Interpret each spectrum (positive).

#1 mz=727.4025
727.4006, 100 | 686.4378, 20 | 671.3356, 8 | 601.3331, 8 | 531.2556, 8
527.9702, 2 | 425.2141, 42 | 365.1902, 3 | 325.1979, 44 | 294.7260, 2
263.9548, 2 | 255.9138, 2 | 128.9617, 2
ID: C39H60NaO11+; most likely C39H60O11 as [M+Na]+. No structure assigned. This scan alone may not settle the call. (p = 0.72). It comes off at 646 s.

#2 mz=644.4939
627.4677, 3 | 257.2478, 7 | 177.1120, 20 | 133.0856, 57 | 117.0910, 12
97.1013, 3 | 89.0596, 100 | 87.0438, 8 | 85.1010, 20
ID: Tentatively CCCCCCCCCCCCOCCOCCOCCOCCOCCOCCOCCOCCOCCOCCO or a related isomer (C32H66O11, [M+NH4]+). Likely class: Organooxygen compounds. (p = 0.67). It comes off at 648 s.
Ranked candidates for C32H66O11 [M+NH4]+: CCCCCCCCCCCCOCCOCCOCCOCCOCCOCCOCCOCCOCCOCCO (0.67); CC(C)CC(C)CC(CC(C)C)OCCOCCOCCOCCOCCOCCOCCOCCOCCOCCO (0.03); something else (0.30)

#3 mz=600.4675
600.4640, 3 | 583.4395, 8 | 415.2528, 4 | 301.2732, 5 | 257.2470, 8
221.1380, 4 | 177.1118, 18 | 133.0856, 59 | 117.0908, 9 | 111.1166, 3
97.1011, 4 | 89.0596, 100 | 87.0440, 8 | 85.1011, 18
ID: Tentatively CCCCCCCCCCOCC(C)OCC(C)OCCOCCOCCOCCOCCOCCOCCO or a related isomer (C30H62O10, [M+NH4]+). (p = 0.50). It comes off at 649 s.
Ranked candidates for C30H62O10 [M+NH4]+: CCCCCCCCCCOCC(C)OCC(C)OCCOCCOCCOCCOCCOCCOCCO (0.50); Polidocanol, CCCCCCCCCCCCOCCOCCOCCOCCOCCOCCOCCOCCOCCO (0.03); something else (0.47)

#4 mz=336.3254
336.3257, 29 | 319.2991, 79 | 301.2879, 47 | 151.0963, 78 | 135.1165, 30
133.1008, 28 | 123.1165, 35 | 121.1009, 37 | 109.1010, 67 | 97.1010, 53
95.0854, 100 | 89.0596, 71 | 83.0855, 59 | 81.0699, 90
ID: Losses from the precursor: NH3 to 319.2991, H2O + NH3 to 301.2879. Main product ions: 95.0854 C7H11+, 81.0699 C6H9+. Tentative composition C22H42NO+. (p = 0.87). It comes off at 649 s.

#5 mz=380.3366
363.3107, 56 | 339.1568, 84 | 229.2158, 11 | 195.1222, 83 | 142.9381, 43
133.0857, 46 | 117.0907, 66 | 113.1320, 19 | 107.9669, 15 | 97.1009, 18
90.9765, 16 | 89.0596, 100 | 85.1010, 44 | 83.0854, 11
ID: Losses from the precursor: NH3 to 363.3107. [M+NH4]+ of C20H42O5; probably 3,6,9,12-Tetraoxatetracosan-1-ol, CCCCCCCCCCCCOCCOCCOCCOCCO or a near isomer. (p = 0.75). It comes off at 650 s.
Ranked candidates for C20H42O5 [M+NH4]+: 3,6,9,12-Tetraoxatetracosan-1-ol, CCCCCCCCCCCCOCCOCCOCCOCCO (0.40); CCCCCCCCOCC(C)OCC(C)OCC(C)OCC(C)O (0.05); something else (0.55)

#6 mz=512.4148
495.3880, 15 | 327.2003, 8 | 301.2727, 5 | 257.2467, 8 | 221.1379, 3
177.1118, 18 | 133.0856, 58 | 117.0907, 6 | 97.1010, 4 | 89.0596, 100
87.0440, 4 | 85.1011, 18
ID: Losses from the precursor: NH3 to 495.3880. [M+NH4]+ of C26H54O8; probably Dodecylheptaglycol, CCCCCCCCCCCCOCCOCCOCCOCCOCCOCCOCCO or a near isomer. Likely class: Organooxygen compounds. (p = 0.70). It comes off at 651 s.
Ranked candidates for C26H54O8 [M+NH4]+: Dodecylheptaglycol, CCCCCCCCCCCCOCCOCCOCCOCCOCCOCCOCCO (0.70); something else (0.30)

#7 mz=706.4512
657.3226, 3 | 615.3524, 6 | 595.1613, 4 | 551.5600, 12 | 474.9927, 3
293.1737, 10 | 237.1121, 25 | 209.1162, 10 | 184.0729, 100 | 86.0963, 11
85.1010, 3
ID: Tentative formulas, best first: C39H64NO10+, score 0.51. Under C39H64NO10+: main product ions: 293.1737 C17H25O4+, 237.1121 C13H17O4+, 209.1162 C12H17O3+, 86.0963 C5H12N+. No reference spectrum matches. It comes off at 651 s.

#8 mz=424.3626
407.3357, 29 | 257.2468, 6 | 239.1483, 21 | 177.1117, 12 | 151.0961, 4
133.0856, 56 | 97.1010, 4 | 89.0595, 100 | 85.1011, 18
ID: Losses from the precursor: NH3 to 407.3357. [M+NH4]+ of C22H46O6; probably Laureth-5, CCCCCCCCCCCCOCCOCCOCCOCCOCCO or a near isomer. Likely class: Organooxygen compounds. (p = 0.82). It comes off at 652 s.
Ranked candidates for C22H46O6 [M+NH4]+: Laureth-5, CCCCCCCCCCCCOCCOCCOCCOCCOCCO (0.82); something else (0.18)

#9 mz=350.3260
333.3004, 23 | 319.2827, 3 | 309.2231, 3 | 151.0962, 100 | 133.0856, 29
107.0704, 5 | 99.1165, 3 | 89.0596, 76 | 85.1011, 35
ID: Tentatively 2-[2-(2-tridecoxyethoxy)ethoxy]ethanol, CCCCCCCCCCCCCOCCOCCOCCO or a related isomer (C19H40O4, [M+NH4]+). Likely class: Organooxygen compounds. (p = 0.57). It comes off at 652 s.
Ranked candidates for C19H40O4 [M+NH4]+: 2-[2-(2-tridecoxyethoxy)ethoxy]ethanol, CCCCCCCCCCCCCOCCOCCOCCO (0.57); something else (0.43)

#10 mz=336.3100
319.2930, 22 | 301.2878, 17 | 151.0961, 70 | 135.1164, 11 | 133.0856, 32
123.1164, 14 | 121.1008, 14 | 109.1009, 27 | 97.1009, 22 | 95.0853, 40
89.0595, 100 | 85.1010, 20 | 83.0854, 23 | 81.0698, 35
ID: [M+NH4]+ of C18H38O4; probably Triethylene Glycol Monododecyl Ether, CCCCCCCCCCCCOCCOCCOCCO or a near isomer. Likely class: Organooxygen compounds. (p = 0.78). It comes off at 653 s.
Ranked candidates for C18H38O4 [M+NH4]+: Triethylene Glycol Monododecyl Ether, CCCCCCCCCCCCOCCOCCOCCO (0.78); 2-[2-[2-(3-methylundecoxy)ethoxy]ethoxy]ethanol, CCCCCCCCC(C)CCOCCOCCOCCO (0.03); something else (0.19)

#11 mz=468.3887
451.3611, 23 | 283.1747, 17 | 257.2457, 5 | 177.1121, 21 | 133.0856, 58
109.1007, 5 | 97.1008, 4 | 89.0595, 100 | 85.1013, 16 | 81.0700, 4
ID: Losses from the precursor: NH3 to 451.3611. C24H54NO7+; most likely C24H50O7 as [M+NH4]+. No structure assigned. Likely class: Organooxygen compounds. (p = 0.81). It comes off at 654 s.
Ranked candidates for C24H50O7 [M+NH4]+: Hexaethylene glycol monododecyl ether, CCCCCCCCCCCCOCCOCCOCCOCCOCCOCCO (0.38); CCCCCCCCCCC(C)OCCOCCOCCOCCOCCOCCO (in silico) (0.05); something else (0.57)

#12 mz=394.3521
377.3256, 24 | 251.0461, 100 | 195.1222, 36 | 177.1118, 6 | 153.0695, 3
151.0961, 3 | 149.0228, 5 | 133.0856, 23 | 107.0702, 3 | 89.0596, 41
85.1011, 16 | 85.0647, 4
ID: Losses from the precursor: NH3 to 377.3256. C21H48NO5+; most likely C21H44O5 as [M+NH4]+. No structure assigned. This scan alone may not settle the call. (p = 0.91). It comes off at 654 s.
Ranked candidates for C21H44O5 [M+NH4]+: 2-[2-[2-(2-tridecoxyethoxy)ethoxy]ethoxy]ethanol, CCCCCCCCCCCCCOCCOCCOCCOCCO (0.12); 2-[2-[2-(2-tridecan-7-yloxyethoxy)ethoxy]ethoxy]ethanol, CCCCCCC(CCCCCC)OCCOCCOCCOCCO (0.06); CCCCCCCCCCCC(C)OCCOCCOCCOCCO (in silico) (0.04); something else (0.78)

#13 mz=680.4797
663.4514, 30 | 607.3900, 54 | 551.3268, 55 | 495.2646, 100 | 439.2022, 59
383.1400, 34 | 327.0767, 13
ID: Losses from the precursor: NH3 to 663.4514. Tentatively Tris(2,4-di-tert-butylphenyl)phosphate, CC(C)(C)c1ccc(OP(=O)(Oc2ccc(C(C)(C)C)cc2C(C)(C)C)Oc2ccc(C(C)(C)C)cc2C(C)(C)C)c(C(C)(C)C)c1 (C42H63O4P, [M+NH4]+). (p = 0.53). It comes off at 656 s.
Ranked candidates for C42H63O4P [M+NH4]+: Tris(2,4-di-tert-butylphenyl)phosphate, CC(C)(C)c1ccc(OP(=O)(Oc2ccc(C(C)(C)C)cc2C(C)(C)C)Oc2ccc(C(C)(C)C)cc2C(C)(C)C)c(C(C)(C)C)c1 (0.53); something else (0.47)

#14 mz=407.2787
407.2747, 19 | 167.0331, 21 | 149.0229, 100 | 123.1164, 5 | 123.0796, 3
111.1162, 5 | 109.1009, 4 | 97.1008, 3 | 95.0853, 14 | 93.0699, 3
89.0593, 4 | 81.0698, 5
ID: Assigned ions: 167.0331 C8H7O4+, 149.0229 C8H5O3+, 95.0853 C7H11+, 81.0698 C6H9+. C24H39O5+; most likely C24H38O5 as [M+H]+. No structure assigned. (p = 0.96). It comes off at 657 s.
Ranked candidates for C24H38O5 [M+H]+: CCCCC(CC)COC(=O)c1ccccc1C(=O)OCC(CC)CC(O)CC (0.05); CCCCCCCCOC(=O)c1ccccc1C(=O)OCCCCCCCCO (in silico) (0.05); something else (0.90)

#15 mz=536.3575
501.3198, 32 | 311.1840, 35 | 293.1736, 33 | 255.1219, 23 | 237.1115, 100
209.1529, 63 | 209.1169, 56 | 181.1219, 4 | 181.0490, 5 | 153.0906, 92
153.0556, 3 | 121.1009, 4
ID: Losses from the precursor: H2O + NH3 to 501.3198. C30H50NO7+; most likely C30H46O7 as [M+NH4]+. No structure assigned. (p = 0.87). It comes off at 658 s.

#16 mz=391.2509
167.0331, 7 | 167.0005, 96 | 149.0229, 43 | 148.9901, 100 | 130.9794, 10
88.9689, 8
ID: C20H39O5S+; most likely C20H38O5S as [M+H]+. No structure assigned. (p = 0.87). It comes off at 658 s.
Ranked candidates for C20H38O5S [M+H]+: CCCCC(CC)COC(=O)CS(=O)CC(=O)OCC(CC)CCCC (in silico) (0.13); bis(2-ethylhexyl) 2-hydroxysulfanylbutanedioate, CCCCC(CC)COC(=O)CC(SO)C(=O)OCC(CC)CCCC (0.04); something else (0.83)

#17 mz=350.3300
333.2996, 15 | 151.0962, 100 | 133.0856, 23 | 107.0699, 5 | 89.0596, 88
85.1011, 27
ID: By mass alone: 133.0856 C6H13O3+, 89.0596 C4H9O2+, 85.1011 C6H13+. No confident formula. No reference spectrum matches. It comes off at 659 s.

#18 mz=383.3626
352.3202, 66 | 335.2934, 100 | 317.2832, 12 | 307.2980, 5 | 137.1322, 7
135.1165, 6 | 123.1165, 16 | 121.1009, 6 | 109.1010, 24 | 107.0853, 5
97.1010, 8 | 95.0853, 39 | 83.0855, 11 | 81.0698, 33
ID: Losses from the precursor: CH5N to 352.3202. By mass alone: 109.1010 C8H13+, 95.0853 C7H11+, 81.0698 C6H9+. Tentative formulas, best first: C23H47N2O2+, score 0.31. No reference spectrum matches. It comes off at 659 s.

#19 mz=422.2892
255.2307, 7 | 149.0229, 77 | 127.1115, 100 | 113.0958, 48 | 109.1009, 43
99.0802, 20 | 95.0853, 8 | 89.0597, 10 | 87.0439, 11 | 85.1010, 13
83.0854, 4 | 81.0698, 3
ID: Tentative composition C24H40NO5+. (p = 0.86). It comes off at 660 s.

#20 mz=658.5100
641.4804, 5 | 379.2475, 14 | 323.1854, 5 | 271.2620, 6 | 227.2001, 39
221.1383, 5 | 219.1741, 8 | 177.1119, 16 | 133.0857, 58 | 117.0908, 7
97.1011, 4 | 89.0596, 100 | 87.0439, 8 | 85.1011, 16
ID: Fragment formulas: 227.2001 C14H27O2+, 133.0857 C6H13O3+, 89.0596 C4H9O2+, 85.1011 C6H13+. Tentatively C13-Alcohol-10-ethoxylate, CCCCCCCCCCCCCOCCOCCOCCOCCOCCOCCOCCOCCOCCOCCO or a related isomer (C33H68O11, [M+NH4]+). Likely class: Organooxygen compounds. (p = 0.52). It comes off at 662 s.
Ranked candidates for C33H68O11 [M+NH4]+: C13-Alcohol-10-ethoxylate, CCCCCCCCCCCCCOCCOCCOCCOCCOCCOCCOCCOCCOCCOCCO (0.41); CC(C)CCCCCCCCCCOCCOCCOCCOCCOCCOCCOCCOCCOCCOCCO (0.05); something else (0.54)

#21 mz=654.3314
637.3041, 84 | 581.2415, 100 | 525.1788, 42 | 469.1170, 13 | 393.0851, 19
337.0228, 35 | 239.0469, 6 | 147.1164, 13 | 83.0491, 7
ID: Losses from the precursor: NH3 to 637.3041. Main product ions: 637.3041 C33H51O8P2+, 581.2415 C29H43O8P2+, 525.1788 C25H35O8P2+, 393.0851 C15H23O8P2+, 337.0228 C11H15O8P2+, 147.1164 C11H15+. Tentatively CC(C)(C)c1ccc(OP2(=O)OCC3(CO2)COP(=O)(Oc2ccc(C(C)(C)C)cc2C(C)(C)C)OC3)c(C(C)(C)C)c1 (C33H50O8P2, [M+NH4]+). (p = 0.66). It comes off at 662 s.
Ranked candidates for C33H50O8P2 [M+NH4]+: CC(C)(C)c1ccc(OP2(=O)OCC3(CO2)COP(=O)(Oc2ccc(C(C)(C)C)cc2C(C)(C)C)OC3)c(C(C)(C)C)c1 (0.66); something else (0.34)

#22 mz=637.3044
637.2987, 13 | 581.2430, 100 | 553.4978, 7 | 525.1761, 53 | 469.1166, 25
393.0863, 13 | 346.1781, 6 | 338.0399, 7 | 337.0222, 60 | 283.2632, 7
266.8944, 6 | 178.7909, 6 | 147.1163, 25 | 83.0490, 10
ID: Losses from the precursor: C4H8 to 581.2430. Tentatively CC(C)(C)c1ccc(OP2(=O)OCC3(CO2)COP(=O)(Oc2ccc(C(C)(C)C)cc2C(C)(C)C)OC3)c(C(C)(C)C)c1 (C33H50O8P2, [M+H]+). (p = 0.64). It comes off at 662 s.
Ranked candidates for C33H50O8P2 [M+H]+: CC(C)(C)c1ccc(OP2(=O)OCC3(CO2)COP(=O)(Oc2ccc(C(C)(C)C)cc2C(C)(C)C)OC3)c(C(C)(C)C)c1 (0.64); something else (0.36)

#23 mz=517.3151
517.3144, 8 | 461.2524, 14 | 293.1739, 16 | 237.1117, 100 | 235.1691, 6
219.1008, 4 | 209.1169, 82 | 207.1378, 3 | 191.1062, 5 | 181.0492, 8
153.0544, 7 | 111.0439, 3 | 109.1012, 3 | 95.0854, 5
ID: Losses from the precursor: C4H8 to 461.2524. C30H45O7+; most likely C30H44O7 as [M+H]+. No structure assigned. (p = 0.76). It comes off at 663 s.

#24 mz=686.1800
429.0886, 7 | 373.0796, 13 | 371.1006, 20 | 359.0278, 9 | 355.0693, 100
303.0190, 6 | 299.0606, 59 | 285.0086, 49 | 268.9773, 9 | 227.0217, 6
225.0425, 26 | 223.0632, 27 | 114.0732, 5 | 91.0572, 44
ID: Likely siloxane background ion. (p = 0.95). It comes off at 663 s.

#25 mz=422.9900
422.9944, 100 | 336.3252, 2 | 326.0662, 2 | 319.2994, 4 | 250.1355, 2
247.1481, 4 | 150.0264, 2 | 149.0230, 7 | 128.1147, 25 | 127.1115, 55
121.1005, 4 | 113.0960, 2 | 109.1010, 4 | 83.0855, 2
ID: By mass alone: 127.1115 C8H15O+, 121.1005 C9H13+, 109.1010 C8H13+. No confident formula. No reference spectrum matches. It comes off at 663 s.

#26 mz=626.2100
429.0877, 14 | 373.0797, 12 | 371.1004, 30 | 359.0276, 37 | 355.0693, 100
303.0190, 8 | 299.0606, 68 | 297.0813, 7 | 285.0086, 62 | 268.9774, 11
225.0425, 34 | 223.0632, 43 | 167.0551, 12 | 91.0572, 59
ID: Likely siloxane background ion. (p = 0.95). It comes off at 664 s.

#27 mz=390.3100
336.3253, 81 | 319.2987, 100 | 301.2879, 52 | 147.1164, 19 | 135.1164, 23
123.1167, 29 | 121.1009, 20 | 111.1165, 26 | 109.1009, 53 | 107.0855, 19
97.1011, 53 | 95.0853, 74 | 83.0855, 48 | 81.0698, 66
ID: By mass alone: 109.1009 C8H13+, 95.0853 C7H11+, 81.0698 C6H9+. No confident formula. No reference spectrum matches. It comes off at 664 s.

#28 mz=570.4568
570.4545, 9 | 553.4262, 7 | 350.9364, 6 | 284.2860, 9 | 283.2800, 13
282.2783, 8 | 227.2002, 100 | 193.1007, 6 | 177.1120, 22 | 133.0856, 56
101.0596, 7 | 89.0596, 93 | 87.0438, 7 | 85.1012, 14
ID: C29H64NO9+; most likely C29H60O9 as [M+NH4]+. No structure assigned. Likely class: Organooxygen compounds. (p = 0.89). It comes off at 664 s.
Ranked candidates for C29H60O9 [M+NH4]+: CCCCCCCCCCCCCOCCOCCOCCOCCOCCOCCOCCOCCO (0.30); CC(C)CCCCCCCCCCOCCOCCOCCOCCOCCOCCOCCOCCO (0.07); something else (0.63)

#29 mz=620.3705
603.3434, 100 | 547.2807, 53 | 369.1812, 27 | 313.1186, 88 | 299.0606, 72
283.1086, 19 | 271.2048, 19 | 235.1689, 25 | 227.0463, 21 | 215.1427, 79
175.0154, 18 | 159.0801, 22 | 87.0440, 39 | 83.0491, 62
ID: Losses from the precursor: NH3 to 603.3434. By mass alone: 87.0440 C4H7O2+, 83.0491 C5H7O+. No confident formula. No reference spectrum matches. It comes off at 666 s.
